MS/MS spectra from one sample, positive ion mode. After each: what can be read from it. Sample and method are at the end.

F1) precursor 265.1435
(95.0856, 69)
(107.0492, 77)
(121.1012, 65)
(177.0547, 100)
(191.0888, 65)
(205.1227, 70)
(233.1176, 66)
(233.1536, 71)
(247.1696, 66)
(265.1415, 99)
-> Likely formula C15H20O4 ([M+H]+, ion C15H21O4+). Observed at 9.9 min.
Annotated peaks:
  95.0856 = C7H11+ (C8H10O4 lost)
  107.0492 = C7H7O+ (C8H14O3 lost)
  121.1012 = C9H13+ (C6H8O4 lost)
  177.0547 = C10H9O3+ (C5H12O lost)
  205.1227 = C13H17O2+ (C2H4O2 lost)
  233.1176 = C14H17O3+ (CH4O lost)
  265.1415 = precursor

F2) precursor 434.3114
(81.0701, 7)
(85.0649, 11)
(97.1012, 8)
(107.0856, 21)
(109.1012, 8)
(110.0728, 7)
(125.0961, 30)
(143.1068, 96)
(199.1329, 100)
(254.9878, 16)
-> Likely formula C22H40O7 ([M+NH4]+, ion C22H44NO7+). Observed at 9.9 min.
Annotated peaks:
  81.0701 = C6H9+
  85.0649 = C5H9O+
  97.1012 = C7H13+
  107.0856 = C8H11+
  109.1012 = C8H13+
  125.0961 = C8H13O+
  143.1068 = C8H15O2+
  199.1329 = C11H19O3+

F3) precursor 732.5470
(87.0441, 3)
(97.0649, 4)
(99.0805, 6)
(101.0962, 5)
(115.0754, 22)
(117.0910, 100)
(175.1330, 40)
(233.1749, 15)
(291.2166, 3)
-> Likely PPG (12), CC(O)COC(C)COC(C)COC(C)COC(C)COC(C)COC(C)COC(C)COC(C)COC(C)COC(C)COC(C)CO (C36H74O13, [M+NH4]+). Observed at 10.0 min.
Annotated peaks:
  99.0805 = C6H11O+
  101.0962 = C6H13O+
  115.0754 = C6H11O2+
  117.0910 = C6H13O2+
  175.1330 = C9H19O3+
  233.1749 = C12H25O4+
Structure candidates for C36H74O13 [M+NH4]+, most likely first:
  PPG (12), CC(O)COC(C)COC(C)COC(C)COC(C)COC(C)COC(C)COC(C)COC(C)COC(C)COC(C)COC(C)CO (0.89)
  none of these (0.11)

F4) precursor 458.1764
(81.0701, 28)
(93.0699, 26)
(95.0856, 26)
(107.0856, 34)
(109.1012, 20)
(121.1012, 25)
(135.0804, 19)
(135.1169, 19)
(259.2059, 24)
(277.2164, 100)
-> Low-mass fragments fit 135.1169 C10H15+, 135.0804 C9H11O+, 121.1012 C9H13+, 109.1012 C8H13+, 107.0856 C8H11+, 95.0856 C7H11+, 93.0699 C7H9+, 81.0701 C6H9+. Formula candidates: C21H33NO6PS+ (score 0.11, explains 100%). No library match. Observed at 10.0 min.

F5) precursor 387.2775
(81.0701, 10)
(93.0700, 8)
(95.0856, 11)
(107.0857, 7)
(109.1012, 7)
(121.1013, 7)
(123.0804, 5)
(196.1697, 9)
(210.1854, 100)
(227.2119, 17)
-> Low-mass fragments fit 123.0804 C8H11O+, 121.1013 C9H13+, 109.1012 C8H13+, 107.0857 C8H11+, 95.0856 C7H11+, 93.0700 C7H9+, 81.0701 C6H9+. Formula candidates: C21H40ClN2O2+ (score 0.13, explains 100%). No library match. Observed at 10.0 min.

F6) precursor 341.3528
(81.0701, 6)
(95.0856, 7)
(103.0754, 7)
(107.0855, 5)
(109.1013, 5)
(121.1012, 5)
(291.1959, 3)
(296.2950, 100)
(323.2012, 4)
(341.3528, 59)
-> Tentatively N-[3-(dimethylamino)propyl]hexadecanamide, CCCCCCCCCCCCCCCC(=O)NCCCN(C)C or a related isomer (C21H44N2O, [M+H]+). Observed at 10.0 min.
Annotated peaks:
  81.0701 = C6H9+
  95.0856 = C7H11+
  107.0855 = C8H11+
  109.1013 = C8H13+
  121.1012 = C9H13+
  296.2950 = C19H38NO+ (C2H7N lost)
  341.3528 = precursor
Structure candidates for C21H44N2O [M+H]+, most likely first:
  N-[3-(dimethylamino)propyl]hexadecanamide, CCCCCCCCCCCCCCCC(=O)NCCCN(C)C (0.55)
  none of these (0.45)

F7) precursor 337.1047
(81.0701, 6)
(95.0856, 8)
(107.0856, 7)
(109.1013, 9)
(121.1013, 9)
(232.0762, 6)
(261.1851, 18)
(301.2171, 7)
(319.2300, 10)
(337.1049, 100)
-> Best ion formula, uncertain: C18H18NaO5+. Observed at 10.0 min.
Annotated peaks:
  81.0701 = C6H9+
  95.0856 = C7H11+
  107.0856 = C8H11+
  109.1013 = C8H13+
  121.1013 = C9H13+
  337.1049 = precursor

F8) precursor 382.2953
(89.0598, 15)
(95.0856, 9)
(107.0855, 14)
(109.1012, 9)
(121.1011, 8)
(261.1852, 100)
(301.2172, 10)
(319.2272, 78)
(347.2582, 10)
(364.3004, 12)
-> Likely formula C22H36O4 ([M+NH4]+, ion C22H40NO4+). Observed at 10.0 min.
Annotated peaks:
  95.0856 = C7H11+
  107.0855 = C8H11+
  109.1012 = C8H13+
  121.1011 = C9H13+
  301.2172 = C20H29O2+ (C2H11NO2 lost)
  319.2272 = C20H31O3+ (C2H9NO lost)
  347.2582 = C22H35O3+ (H2O + NH3 lost)

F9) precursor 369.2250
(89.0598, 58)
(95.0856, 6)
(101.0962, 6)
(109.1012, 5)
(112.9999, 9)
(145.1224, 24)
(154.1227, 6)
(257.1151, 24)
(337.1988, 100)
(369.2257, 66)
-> Likely formula C18H34O6 ([M+Na]+, ion C18H34NaO6+). Observed at 10.0 min.
Annotated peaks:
  89.0598 = C4H9O2+
  95.0856 = C7H11+
  101.0962 = C6H13O+
  109.1012 = C8H13+
  145.1224 = C8H17O2+
  337.1988 = C17H30NaO5+ (CH4O lost)
  369.2257 = precursor

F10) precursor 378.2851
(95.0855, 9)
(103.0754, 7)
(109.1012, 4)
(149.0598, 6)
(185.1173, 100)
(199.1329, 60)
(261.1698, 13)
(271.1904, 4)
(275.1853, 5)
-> Likely formula C19H36O6 ([M+NH4]+, ion C19H40NO6+). Observed at 10.1 min.
Annotated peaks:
  95.0855 = C7H11+
  103.0754 = C5H11O2+
  109.1012 = C8H13+
  149.0598 = C9H9O2+
  185.1173 = C10H17O3+ (C9H23NO3 lost)
  199.1329 = C11H19O3+ (C8H21NO3 lost)
  261.1698 = C13H25O5+ (C6H15NO lost)
  275.1853 = C14H27O5+ (C5H13NO lost)

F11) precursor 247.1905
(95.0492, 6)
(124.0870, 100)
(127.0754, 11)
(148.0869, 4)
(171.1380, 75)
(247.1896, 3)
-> Likely formula C13H26O4 ([M+H]+, ion C13H27O4+). Observed at 10.1 min.

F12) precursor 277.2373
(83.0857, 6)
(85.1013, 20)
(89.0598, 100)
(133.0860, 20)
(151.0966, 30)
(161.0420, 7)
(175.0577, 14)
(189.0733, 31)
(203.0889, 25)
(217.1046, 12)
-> Likely formula C15H32O4 ([M+H]+, ion C15H33O4+). This scan alone may not settle the call. Observed at 10.1 min.
Annotated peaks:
  83.0857 = C6H11+ (C9H22O4 lost)
  85.1013 = C6H13+ (C9H20O4 lost)
  151.0966 = C6H15O4+ (C9H18 lost)
Structure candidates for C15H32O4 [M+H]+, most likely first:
  2-[2-(2-nonoxyethoxy)ethoxy]ethanol, CCCCCCCCCOCCOCCOCCO (0.40)
  none of these (0.60)

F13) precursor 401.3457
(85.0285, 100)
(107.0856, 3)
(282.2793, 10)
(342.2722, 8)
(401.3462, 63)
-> Ion formula C23H46NO4+; adduct and structure open. The selected precursor is its M+1 isotope peak. Observed at 10.1 min.

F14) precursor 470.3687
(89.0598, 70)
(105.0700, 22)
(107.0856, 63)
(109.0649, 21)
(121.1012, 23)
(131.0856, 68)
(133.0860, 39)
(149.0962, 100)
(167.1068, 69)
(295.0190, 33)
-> Likely formula C23H48O8 ([M+NH4]+, ion C23H52NO8+). This scan alone may not settle the call. Observed at 10.1 min.
Annotated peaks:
  89.0598 = C4H9O2+
  105.0700 = C8H9+
  107.0856 = C8H11+
  109.0649 = C7H9O+
  121.1012 = C9H13+
  131.0856 = C10H11+
  133.0860 = C6H13O3+
  149.0962 = C10H13O+
  167.1068 = C10H15O2+
Structure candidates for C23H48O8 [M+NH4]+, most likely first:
  CCCCCCCCCOCCOCCOCCOCCOCCOCCOCCO (0.18)
  none of these (0.82)

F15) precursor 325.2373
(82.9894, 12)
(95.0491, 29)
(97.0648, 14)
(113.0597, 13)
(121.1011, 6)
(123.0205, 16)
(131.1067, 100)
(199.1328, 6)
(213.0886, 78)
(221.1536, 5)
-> Likely formula C19H32O4 ([M+H]+, ion C19H33O4+). This scan alone may not settle the call. Observed at 10.1 min.
Annotated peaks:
  95.0491 = C6H7O+
  97.0648 = C6H9O+
  113.0597 = C6H9O2+
  121.1011 = C9H13+
  131.1067 = C7H15O2+ (C12H18O2 lost)
  199.1328 = C11H19O3+ (C8H14O lost)
  221.1536 = C14H21O2+ (C5H12O2 lost)

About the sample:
Source given for the study: environmental samples
Acquired on: Q Exactive
Study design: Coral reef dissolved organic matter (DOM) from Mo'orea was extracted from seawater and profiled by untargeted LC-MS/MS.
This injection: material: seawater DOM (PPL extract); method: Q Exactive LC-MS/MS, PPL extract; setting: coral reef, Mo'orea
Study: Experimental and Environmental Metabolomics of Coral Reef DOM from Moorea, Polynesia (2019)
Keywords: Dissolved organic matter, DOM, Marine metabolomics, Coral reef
